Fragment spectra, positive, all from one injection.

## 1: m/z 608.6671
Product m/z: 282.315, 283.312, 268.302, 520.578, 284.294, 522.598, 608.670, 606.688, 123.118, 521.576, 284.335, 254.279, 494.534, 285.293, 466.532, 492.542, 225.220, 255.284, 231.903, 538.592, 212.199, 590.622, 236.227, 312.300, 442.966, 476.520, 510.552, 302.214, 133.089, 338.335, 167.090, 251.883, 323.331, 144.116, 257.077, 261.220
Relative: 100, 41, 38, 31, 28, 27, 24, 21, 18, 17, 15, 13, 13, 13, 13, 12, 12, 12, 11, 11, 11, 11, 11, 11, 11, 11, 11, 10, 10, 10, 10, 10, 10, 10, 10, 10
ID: Tentative composition C41H86NO+. A better scan would help confirm this. RT 11.1 min.

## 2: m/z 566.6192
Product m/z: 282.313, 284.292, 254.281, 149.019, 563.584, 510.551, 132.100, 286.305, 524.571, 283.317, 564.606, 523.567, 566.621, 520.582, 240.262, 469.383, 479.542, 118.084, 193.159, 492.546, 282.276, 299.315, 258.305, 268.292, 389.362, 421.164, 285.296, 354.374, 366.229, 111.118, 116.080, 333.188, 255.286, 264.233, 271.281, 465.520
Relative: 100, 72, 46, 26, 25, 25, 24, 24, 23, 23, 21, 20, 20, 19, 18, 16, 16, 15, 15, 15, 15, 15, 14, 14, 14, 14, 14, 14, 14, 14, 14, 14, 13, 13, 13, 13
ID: Precursor loses C3H6 to 524.571. RT 10.4 min.

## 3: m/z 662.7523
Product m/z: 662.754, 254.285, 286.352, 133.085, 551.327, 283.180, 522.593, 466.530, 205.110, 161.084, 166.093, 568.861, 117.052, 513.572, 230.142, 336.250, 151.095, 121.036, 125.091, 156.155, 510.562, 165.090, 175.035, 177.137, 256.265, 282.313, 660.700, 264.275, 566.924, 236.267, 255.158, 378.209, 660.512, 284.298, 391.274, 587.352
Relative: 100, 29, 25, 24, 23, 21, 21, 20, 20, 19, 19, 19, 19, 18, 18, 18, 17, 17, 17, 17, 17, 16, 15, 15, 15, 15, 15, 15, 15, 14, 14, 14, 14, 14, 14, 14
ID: Tentative composition C46H96N+. Some main peaks are unassigned, so the spectrum may be mixed. RT 11.2 min.

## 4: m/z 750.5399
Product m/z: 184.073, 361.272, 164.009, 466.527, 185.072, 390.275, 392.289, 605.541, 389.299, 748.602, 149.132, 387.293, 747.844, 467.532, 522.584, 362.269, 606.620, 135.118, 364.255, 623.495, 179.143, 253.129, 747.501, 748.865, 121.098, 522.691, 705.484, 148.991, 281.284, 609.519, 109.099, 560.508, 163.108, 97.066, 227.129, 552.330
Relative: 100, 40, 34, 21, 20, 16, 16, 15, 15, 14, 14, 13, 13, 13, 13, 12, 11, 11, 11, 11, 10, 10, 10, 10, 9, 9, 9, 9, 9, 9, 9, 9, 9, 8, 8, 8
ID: Tentative composition C41H78NNaO7P+. Likely class: Glycerophospholipids. Another ion of the same compound would help confirm this. RT 11.2 min.
Annotated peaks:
  149.132: C11H17+
  163.108: C9H16NaO+
  164.009: C2H8NNaO4P+
  179.143: C12H19O+
  281.284: C19H37O+
  362.269: C22H36NO3+
  387.293: C28H37N+•
  609.519: C39H70NaO3+
  705.484: C39H71NaO7P+

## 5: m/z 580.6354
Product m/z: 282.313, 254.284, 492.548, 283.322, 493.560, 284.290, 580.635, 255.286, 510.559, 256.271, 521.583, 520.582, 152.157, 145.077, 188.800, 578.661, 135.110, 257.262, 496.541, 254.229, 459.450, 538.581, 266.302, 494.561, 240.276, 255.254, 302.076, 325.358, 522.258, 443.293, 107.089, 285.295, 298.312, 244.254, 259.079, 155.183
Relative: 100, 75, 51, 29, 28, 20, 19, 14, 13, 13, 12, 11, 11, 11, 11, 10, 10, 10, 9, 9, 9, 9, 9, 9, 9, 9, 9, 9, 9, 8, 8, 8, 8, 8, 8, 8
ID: Tentative composition C39H82NO+. The call may need more than this one scan. RT 10.5 min.
Annotated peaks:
  254.284: C17H36N+
  298.312: C19H40NO+
  492.548: C34H70N+
  510.559: C34H72NO+
  520.582: C36H74N+
  580.635: C39H82NO+ (precursor)

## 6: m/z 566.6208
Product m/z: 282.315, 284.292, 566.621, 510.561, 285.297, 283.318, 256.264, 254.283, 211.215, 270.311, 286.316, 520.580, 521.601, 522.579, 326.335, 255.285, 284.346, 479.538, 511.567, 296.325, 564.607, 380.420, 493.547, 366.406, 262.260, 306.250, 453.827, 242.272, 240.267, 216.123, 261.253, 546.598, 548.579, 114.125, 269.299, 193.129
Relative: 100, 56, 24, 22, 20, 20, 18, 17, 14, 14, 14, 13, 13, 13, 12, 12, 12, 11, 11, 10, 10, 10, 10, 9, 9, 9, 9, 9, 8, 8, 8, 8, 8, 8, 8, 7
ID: Precursor loses CH3NO to 521.601, C2H6O to 520.580. RT 11.1 min.

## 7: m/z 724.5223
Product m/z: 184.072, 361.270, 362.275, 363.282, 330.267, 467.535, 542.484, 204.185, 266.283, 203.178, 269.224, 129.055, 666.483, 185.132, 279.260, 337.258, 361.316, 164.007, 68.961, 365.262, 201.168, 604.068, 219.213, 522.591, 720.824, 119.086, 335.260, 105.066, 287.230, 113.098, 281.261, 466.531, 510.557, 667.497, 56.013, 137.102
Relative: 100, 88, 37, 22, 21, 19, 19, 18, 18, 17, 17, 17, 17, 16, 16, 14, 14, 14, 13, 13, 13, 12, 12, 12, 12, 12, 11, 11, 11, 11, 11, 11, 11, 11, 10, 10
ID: Tentative composition C41H75NO7P+. A better scan would help confirm this. RT 11.7 min.
Annotated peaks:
  56.013: C2H2NO+
  119.086: C9H11+
  129.055: C6H9O3+
  185.132: C14H17+
  203.178: C15H23+
  266.283: C18H36N+
  269.224: C20H29+
  666.483: C38H69NO6P+
  667.497: C38H70NO6P+•

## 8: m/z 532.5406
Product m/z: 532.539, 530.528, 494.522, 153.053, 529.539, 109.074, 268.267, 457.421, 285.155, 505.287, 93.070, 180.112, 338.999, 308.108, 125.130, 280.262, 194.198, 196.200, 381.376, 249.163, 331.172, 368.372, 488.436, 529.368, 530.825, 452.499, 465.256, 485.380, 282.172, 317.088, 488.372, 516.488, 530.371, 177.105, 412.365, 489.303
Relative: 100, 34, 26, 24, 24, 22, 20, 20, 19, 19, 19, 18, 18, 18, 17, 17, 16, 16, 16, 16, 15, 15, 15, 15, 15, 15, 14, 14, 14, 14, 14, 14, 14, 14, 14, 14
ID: Tentative composition C34H71NNaO+. Another ion of the same compound would help confirm this. Some main peaks are unassigned, so the spectrum may be mixed. RT 11.8 min.

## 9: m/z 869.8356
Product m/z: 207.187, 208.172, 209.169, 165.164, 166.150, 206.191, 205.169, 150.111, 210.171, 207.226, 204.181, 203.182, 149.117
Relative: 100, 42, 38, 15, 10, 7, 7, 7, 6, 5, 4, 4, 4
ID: Small ions: 165.164 C12H21+, 150.111 C6H16NO3+. RT 11.0 min.

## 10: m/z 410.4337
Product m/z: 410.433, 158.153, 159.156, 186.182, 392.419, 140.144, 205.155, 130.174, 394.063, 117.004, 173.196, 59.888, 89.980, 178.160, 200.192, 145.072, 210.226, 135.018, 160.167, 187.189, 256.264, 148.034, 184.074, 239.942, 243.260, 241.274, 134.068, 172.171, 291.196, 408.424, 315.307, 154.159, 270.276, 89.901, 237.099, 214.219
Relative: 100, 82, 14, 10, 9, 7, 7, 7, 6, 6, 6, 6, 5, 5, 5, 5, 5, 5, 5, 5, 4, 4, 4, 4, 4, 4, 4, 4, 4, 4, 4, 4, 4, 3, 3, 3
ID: Tentative composition C27H56NO+. A better scan would help confirm this. RT 11.5 min.
Annotated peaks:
  140.144: C9H18N+
  154.159: C10H20N+
  158.153: C9H20NO+
  256.264: C16H34NO+
  410.433: C27H56NO+ (precursor)
Structure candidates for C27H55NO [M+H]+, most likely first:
  N-octadecylnonanamide, CCCCCCCCCCCCCCCCCCNC(=O)CCCCCCCC 0.14
  not listed 0.86

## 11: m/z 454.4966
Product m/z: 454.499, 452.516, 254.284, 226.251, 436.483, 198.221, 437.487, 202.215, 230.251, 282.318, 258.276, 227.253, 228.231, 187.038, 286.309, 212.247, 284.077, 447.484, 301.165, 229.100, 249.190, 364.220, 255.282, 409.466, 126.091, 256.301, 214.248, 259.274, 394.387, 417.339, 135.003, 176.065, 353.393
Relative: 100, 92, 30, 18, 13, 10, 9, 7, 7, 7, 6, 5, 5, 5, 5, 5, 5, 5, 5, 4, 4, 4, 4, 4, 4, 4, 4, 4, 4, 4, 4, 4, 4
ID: Tentative composition C30H64NO+. A better scan would help confirm this. RT 11.3 min.

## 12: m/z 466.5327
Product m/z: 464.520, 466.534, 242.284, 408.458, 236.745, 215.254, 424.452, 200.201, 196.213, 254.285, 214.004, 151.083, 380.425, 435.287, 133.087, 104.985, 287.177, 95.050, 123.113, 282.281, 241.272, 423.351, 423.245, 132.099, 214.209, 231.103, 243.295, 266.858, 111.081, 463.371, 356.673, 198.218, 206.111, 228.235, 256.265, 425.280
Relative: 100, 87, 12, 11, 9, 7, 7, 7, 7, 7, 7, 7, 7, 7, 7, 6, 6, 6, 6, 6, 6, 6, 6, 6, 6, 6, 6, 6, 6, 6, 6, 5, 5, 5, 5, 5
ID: Tentative composition C32H68N+. A better scan would help confirm this. RT 10.7 min.

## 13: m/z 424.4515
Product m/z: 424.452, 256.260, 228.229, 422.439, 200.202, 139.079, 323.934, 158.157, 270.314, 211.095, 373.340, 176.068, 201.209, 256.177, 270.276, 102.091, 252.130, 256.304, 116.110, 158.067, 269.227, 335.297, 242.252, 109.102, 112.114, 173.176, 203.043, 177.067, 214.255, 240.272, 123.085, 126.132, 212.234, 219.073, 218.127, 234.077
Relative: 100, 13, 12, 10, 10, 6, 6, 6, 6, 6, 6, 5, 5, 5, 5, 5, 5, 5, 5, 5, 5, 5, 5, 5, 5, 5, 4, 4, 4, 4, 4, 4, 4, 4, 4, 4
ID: Tentative composition C28H58NO+. RT 10.7 min.

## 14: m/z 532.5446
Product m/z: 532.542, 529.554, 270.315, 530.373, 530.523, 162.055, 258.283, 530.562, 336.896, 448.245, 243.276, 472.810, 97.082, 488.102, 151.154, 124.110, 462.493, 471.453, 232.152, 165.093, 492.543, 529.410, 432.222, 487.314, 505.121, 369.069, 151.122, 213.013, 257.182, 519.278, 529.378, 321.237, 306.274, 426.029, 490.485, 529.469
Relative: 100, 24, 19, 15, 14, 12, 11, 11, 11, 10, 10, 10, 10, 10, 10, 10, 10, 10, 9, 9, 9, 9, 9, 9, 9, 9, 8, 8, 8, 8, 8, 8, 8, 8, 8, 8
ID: Tentative composition C36H70NO+. A better scan would help confirm this. RT 11.3 min.

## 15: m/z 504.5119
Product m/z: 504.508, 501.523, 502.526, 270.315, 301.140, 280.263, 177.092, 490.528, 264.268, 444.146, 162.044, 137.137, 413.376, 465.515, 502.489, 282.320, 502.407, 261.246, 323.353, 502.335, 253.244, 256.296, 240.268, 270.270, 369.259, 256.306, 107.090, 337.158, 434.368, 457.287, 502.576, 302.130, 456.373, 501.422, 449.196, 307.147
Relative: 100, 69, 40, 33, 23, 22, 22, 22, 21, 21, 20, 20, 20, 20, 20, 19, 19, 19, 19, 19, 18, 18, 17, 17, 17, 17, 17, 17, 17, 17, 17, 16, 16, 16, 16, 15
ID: Ion formula C32H67NNaO+; adduct and structure open. Another ion of the same compound would help confirm this. Some main peaks are unassigned, so the spectrum may be mixed. RT 11.5 min.

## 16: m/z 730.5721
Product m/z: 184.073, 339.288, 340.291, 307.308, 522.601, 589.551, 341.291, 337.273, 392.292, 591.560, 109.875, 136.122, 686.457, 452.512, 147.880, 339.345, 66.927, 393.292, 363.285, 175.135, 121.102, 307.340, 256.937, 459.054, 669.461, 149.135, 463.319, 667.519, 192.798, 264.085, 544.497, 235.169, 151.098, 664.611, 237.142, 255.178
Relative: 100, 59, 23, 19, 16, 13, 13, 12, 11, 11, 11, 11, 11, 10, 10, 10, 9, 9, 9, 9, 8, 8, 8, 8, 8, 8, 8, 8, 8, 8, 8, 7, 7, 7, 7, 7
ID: Tentative composition C41H81NO7P+. Likely class: Glycerophospholipids. RT 11.2 min.
Annotated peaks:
  235.169: C15H23O2+
  337.273: C21H37O3+
  339.288: C21H39O3+
  463.319: C24H48O6P+

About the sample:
Study organism: Pseudomonas aeruginosa group
Mass spectrometer: maXis
Study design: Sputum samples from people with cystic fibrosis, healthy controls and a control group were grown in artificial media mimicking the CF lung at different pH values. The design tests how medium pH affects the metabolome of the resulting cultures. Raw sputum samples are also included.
Material: sputum (uncultured)
Study: WinCF pH Experiments
Tags: cystic fibrosis
